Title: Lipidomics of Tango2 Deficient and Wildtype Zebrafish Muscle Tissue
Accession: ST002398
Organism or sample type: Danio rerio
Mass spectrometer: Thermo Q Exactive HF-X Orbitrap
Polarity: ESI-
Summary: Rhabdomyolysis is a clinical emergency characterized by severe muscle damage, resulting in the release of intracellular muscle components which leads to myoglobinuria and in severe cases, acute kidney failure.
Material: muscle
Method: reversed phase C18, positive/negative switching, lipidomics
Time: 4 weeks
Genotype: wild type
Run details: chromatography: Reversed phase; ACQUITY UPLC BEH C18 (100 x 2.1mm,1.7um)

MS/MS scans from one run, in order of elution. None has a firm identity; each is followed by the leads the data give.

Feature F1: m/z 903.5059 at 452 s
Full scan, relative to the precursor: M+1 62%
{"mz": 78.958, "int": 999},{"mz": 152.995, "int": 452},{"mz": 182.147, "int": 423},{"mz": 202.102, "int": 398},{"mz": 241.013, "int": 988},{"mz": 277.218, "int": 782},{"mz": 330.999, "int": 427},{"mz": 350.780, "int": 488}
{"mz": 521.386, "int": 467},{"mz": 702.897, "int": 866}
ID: Composition C49H76O13P-; not identified further. This scan alone may not settle the call.

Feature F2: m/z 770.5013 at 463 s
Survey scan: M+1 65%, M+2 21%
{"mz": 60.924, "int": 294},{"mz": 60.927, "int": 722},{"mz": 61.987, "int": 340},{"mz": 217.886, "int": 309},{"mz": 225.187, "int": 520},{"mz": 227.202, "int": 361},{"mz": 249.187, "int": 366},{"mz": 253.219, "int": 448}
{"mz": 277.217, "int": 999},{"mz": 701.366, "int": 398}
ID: Tentative composition C41H73NO10P-. This scan alone may not settle the call.

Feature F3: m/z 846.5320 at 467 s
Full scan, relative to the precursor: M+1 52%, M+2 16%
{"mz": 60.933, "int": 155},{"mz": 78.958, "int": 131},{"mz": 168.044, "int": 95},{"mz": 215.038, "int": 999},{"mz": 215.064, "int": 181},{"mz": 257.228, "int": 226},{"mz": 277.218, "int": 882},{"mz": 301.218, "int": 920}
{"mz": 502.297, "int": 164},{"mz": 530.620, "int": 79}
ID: Likely the lipid PC 38:8 (C46H76NO8P, [M+HCOO]-).
Peak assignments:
- 502.297 = C25H45NO7P-
- 301.218 = C20H29O2-
- 277.218 = C18H29O2-
- 257.228 = C19H29-
- 168.044 = C4H11NO4P-

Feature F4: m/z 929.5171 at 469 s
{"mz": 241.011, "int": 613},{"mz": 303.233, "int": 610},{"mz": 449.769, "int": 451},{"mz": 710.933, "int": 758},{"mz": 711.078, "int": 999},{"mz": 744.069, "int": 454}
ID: Composition C51H78O13P-; not identified further. This scan alone may not settle the call. Much of the strong signal is not assigned to this ion.

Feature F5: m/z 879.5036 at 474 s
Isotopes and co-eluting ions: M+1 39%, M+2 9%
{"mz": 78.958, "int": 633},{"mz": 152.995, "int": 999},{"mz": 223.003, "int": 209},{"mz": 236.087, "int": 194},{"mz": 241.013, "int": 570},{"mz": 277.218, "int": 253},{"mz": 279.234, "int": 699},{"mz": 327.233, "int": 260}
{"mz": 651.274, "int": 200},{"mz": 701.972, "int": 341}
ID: Composition C47H76O13P-; not identified further. This scan alone may not settle the call.

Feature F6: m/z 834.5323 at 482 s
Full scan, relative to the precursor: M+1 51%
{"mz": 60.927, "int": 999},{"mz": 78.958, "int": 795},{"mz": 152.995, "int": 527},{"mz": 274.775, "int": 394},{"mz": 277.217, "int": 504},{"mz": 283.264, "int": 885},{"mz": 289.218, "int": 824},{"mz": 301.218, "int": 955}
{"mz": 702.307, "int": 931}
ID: Tentative composition C46H77NO10P-. This scan alone may not settle the call.

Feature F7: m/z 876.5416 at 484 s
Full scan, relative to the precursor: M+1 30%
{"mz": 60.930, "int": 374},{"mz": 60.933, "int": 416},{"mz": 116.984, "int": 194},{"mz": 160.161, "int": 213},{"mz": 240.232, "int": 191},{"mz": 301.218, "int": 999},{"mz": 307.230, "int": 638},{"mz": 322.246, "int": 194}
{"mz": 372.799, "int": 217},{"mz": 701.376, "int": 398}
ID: Tentative composition C48H79NO11P-. This scan alone may not settle the call.

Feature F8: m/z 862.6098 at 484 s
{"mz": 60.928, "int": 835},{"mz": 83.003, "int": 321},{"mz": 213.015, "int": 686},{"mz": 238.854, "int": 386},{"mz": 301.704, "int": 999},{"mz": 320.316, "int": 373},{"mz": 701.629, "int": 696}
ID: Tentative composition C46H88NO11S-. The spectrum may be mixed.
